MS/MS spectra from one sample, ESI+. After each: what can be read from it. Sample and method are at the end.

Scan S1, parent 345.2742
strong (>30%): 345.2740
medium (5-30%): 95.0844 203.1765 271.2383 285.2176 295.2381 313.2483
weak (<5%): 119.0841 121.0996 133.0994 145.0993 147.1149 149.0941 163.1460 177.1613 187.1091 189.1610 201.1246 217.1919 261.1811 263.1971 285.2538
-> Ranked ion formulas (unconfirmed): C18H37N2O4+ (score 0.30, explains 53%). Precursor loses CH4O to 313.2483, C2H4O2 to 285.2538. Elutes at 2181 s.

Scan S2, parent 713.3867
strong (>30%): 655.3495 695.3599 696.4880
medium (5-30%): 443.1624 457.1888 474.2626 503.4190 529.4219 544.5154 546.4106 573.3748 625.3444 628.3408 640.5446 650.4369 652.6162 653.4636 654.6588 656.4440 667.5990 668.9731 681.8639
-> Ion formula probably C38H58NaO11+. Some main peaks are unassigned, so the spectrum may be mixed. Elutes at 2189 s.

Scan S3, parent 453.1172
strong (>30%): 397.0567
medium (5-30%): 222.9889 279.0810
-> Ion formula probably C22H22NaO9+. This scan alone may not settle the call. Elutes at 2279 s.

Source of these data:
Species: Homo sapiens
MS platform: LTQ Orbitrap Velos
Run details: material: cultured lung cells, lipid extract; strain: Calu-3; treatment: pandemic H1N1 influenza virus (Cal04); extract: MPLEx chloroform/methanol, organic phase (lipids); time: 7 h; method: lipidomics LC-MS/MS, positive mode, C18 column, LTQ Orbitrap Velos
Title: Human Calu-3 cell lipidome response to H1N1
